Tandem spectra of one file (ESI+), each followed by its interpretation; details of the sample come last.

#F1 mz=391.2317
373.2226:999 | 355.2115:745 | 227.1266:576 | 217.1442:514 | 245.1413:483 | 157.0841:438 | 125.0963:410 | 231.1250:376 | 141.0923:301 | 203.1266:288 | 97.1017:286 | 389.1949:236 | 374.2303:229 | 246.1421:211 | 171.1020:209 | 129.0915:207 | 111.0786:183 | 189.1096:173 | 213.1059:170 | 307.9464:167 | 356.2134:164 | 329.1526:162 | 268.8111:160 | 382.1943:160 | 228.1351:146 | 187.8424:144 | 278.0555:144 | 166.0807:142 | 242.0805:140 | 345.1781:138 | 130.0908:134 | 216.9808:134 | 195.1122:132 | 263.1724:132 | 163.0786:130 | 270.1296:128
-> Ion formula probably C19H35O8+. RT 4.0 min.
Annotated peaks: m/z 97.1017 C7H13+ | m/z 125.0963 C8H13O+ | m/z 129.0915 C7H13O2+ | m/z 141.0923 C8H13O2+ | m/z 171.1020 C9H15O3+ | m/z 203.1266 C10H19O4+ | m/z 217.1442 C11H21O4+ | m/z 227.1266 C12H19O4+ | m/z 231.1250 C11H19O5+ | m/z 355.2115 C19H31O6+ (loss of 2 H2O) | m/z 373.2226 C19H33O7+ (loss of H2O)

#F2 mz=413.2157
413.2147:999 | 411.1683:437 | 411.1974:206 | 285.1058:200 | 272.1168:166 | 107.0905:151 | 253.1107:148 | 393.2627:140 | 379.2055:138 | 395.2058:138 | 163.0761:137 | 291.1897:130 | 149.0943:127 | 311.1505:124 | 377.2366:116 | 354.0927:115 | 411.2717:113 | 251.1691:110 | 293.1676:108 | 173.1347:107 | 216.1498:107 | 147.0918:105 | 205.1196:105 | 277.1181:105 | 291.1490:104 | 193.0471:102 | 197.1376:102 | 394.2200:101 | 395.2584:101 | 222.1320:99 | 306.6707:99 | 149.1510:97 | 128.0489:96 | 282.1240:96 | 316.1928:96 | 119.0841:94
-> Ion formula C19H34NaO8+; adduct and structure open. Another ion of the same compound would help confirm this. RT 4.0 min.

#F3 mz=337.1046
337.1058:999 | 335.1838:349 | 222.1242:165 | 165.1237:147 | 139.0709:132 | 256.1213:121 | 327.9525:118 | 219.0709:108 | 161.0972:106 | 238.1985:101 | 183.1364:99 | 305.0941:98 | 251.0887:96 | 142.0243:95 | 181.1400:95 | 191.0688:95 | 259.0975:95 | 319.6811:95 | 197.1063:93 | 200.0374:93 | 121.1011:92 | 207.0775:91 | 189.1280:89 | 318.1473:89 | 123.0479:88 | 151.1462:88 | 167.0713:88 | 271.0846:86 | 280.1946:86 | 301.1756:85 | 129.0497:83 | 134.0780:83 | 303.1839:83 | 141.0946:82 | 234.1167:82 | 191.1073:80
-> Ion formula probably C18H18NaO5+. Another ion of the same compound would help confirm this. RT 4.1 min.

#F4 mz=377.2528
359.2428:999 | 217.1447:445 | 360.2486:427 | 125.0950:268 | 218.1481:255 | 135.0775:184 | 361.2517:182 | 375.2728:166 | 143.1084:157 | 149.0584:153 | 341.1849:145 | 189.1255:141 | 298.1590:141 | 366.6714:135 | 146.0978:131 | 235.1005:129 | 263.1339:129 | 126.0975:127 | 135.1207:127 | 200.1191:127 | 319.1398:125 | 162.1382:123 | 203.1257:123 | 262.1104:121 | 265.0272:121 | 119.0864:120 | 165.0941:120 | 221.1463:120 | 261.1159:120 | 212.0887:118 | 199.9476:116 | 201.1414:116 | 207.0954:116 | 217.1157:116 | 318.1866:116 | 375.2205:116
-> Losses from the precursor: H2O to 359.2428. Fragments with one fitting formula: 119.0864 C9H11+. No confident formula. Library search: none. RT 4.1 min.

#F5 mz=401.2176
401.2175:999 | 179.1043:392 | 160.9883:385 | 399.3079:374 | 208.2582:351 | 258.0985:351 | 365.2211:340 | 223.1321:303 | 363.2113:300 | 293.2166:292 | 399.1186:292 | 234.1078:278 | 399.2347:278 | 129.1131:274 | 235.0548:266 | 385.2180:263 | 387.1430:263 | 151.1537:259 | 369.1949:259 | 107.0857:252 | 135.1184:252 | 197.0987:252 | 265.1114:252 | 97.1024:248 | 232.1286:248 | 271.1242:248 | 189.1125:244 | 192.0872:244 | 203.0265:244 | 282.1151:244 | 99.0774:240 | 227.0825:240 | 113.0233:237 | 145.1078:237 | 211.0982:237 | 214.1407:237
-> Ion formula probably C20H33O8+. Another ion of the same compound would help confirm this. Much of the strong signal is not assigned to this ion. RT 4.2 min.

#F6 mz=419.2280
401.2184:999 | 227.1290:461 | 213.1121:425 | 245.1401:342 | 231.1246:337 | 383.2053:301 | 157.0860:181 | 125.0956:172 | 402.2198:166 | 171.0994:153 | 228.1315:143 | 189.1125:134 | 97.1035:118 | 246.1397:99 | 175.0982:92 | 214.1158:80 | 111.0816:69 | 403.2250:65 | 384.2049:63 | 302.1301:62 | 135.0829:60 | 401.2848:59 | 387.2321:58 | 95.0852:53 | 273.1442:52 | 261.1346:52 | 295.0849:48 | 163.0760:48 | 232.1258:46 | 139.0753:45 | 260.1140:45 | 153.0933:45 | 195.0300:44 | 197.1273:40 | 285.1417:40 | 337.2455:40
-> Ion formula probably C20H35O9+. RT 4.2 min.
Annotated peaks: m/z 95.0852 C7H11+ | m/z 111.0816 C7H11O+ | m/z 125.0956 C8H13O+ | m/z 139.0753 C8H11O2+ | m/z 157.0860 C8H13O3+ | m/z 163.0760 C10H11O2+ | m/z 175.0982 C8H15O4+ | m/z 189.1125 C9H17O4+ | m/z 195.0300 C9H7O5+ | m/z 213.1121 C11H17O4+ | m/z 227.1290 C12H19O4+ | m/z 231.1246 C11H19O5+ | m/z 245.1401 C12H21O5+ | m/z 261.1346 C12H21O6+ | m/z 383.2053 C20H31O7+ (loss of 2 H2O) | m/z 401.2184 C20H33O8+ (loss of H2O)

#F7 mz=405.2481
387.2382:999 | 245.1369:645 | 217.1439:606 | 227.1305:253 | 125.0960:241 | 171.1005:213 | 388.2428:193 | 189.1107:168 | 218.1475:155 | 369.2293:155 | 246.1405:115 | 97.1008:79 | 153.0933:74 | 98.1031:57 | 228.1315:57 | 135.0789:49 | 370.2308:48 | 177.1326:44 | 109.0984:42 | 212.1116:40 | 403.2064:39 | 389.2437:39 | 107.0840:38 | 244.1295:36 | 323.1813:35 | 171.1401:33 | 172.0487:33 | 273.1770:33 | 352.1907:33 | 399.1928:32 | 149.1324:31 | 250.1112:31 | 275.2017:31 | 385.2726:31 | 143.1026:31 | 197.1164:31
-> Ion formula probably C20H37O8+. RT 4.2 min.
Annotated peaks: m/z 97.1008 C7H13+ | m/z 125.0960 C8H13O+ | m/z 171.1005 C9H15O3+ | m/z 189.1107 C9H17O4+ | m/z 217.1439 C11H21O4+ | m/z 245.1369 C12H21O5+ | m/z 369.2293 C20H33O6+ (loss of 2 H2O) | m/z 387.2382 C20H35O7+ (loss of H2O)

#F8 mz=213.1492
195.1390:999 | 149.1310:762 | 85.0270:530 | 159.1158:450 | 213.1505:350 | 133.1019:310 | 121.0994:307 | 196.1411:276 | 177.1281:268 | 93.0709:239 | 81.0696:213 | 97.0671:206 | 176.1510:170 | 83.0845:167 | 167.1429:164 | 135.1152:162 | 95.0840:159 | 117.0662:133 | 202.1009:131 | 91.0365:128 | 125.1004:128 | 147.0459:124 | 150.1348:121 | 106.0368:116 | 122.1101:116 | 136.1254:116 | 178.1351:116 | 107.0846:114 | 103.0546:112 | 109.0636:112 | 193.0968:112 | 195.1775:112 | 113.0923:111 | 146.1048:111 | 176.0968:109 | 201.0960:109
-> C12H21O3+; most likely C12H20O3 as [M+H]+. No structure assigned. RT 4.2 min.

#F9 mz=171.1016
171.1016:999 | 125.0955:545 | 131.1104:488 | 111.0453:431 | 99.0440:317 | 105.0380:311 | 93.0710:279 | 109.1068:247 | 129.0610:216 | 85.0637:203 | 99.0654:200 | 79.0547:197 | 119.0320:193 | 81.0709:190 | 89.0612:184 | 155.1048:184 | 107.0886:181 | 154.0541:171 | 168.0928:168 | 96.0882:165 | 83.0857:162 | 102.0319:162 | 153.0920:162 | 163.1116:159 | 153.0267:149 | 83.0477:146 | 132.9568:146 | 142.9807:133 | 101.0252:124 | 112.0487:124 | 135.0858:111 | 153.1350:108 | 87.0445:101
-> Ion formula C9H15O3+; adduct and structure open. RT 4.2 min.

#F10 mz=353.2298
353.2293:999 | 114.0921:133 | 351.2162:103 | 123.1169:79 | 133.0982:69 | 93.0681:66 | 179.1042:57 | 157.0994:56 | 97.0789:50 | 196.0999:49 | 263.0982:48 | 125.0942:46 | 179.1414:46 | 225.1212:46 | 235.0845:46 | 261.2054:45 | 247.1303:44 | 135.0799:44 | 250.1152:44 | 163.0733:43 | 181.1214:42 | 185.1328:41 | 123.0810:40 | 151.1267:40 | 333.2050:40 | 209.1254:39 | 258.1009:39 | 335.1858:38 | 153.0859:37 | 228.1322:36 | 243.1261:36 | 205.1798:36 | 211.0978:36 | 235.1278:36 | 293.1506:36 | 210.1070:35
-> Ion formula probably C18H34NaO5+. Another ion of the same compound would help confirm this. RT 4.3 min.

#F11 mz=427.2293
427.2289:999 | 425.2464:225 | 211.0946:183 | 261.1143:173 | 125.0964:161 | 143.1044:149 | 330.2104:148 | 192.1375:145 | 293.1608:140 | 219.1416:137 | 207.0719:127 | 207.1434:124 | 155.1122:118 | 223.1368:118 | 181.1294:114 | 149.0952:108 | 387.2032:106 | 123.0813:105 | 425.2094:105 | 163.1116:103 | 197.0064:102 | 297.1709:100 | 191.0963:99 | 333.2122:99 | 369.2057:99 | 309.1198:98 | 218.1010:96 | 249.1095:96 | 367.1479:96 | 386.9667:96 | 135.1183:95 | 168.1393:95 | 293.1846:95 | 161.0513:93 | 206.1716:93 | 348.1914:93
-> Ion formula probably C20H36NaO8+. Another ion of the same compound would help confirm this. RT 4.3 min.

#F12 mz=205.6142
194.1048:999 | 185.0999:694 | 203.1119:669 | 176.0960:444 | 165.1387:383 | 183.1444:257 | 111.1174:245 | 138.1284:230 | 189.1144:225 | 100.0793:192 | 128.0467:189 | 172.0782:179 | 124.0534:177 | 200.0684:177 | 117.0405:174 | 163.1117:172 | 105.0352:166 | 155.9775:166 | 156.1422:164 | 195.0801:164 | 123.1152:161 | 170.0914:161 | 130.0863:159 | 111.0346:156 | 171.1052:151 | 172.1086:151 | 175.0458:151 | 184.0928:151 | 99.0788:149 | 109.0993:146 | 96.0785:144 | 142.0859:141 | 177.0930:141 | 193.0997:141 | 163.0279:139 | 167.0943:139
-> No confident formula. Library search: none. RT 4.3 min.

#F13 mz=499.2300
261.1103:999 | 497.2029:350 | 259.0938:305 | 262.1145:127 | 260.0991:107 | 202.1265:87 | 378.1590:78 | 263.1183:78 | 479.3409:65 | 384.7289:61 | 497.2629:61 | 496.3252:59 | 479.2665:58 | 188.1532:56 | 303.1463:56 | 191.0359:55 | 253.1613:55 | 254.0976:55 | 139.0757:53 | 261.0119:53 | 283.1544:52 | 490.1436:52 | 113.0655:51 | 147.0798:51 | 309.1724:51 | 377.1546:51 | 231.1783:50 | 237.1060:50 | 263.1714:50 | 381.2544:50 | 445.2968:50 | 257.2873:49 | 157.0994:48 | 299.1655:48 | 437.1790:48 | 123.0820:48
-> Ion formula C26H36NaO8+; adduct and structure open. A better scan would help confirm this. Estimated probability 0.92. RT 4.4 min.
Annotated peaks: m/z 123.0820 C8H11O+ | m/z 139.0757 C8H11O2+ | m/z 147.0798 C10H11O+ | m/z 191.0359 C10H7O4+ | m/z 253.1613 C18H21O+ | m/z 259.0938 C13H16NaO4+ | m/z 299.1655 C19H23O3+ | m/z 303.1463 C14H23O7+ | m/z 309.1724 C17H25O5+ | m/z 377.1546 C18H26NaO7+

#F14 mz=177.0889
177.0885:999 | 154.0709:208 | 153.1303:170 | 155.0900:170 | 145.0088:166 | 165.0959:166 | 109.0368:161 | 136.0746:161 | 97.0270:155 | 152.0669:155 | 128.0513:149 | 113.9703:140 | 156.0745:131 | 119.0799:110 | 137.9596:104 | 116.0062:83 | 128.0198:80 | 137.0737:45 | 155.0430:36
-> Ion formula probably C9H14NaO2+. Another ion of the same compound would help confirm this. Much of the strong signal is not assigned to this ion. RT 4.4 min.

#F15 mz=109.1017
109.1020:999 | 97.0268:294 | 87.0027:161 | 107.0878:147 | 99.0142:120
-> Ion formula probably C8H13+. A better scan would help confirm this. RT 4.4 min.

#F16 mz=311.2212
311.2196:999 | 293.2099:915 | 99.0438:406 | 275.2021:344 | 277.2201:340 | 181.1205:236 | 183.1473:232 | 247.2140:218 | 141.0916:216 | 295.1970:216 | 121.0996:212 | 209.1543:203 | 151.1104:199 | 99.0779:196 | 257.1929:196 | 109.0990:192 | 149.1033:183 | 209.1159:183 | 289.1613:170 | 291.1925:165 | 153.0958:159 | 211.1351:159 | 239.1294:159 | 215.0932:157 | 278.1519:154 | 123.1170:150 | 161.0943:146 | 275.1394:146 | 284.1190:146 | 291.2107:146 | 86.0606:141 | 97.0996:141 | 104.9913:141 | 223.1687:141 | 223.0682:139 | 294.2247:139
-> Ion formula probably C18H31O4+. RT 4.5 min.

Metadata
Organism or sample type: Homo sapiens
Mass spectrometer: maXis (Bruker Daltonics maXis series)
Preparation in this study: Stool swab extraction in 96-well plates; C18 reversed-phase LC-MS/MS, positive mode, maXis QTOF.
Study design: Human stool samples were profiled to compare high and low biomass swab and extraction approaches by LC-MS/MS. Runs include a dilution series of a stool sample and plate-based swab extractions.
Sample: material: human stool
Study: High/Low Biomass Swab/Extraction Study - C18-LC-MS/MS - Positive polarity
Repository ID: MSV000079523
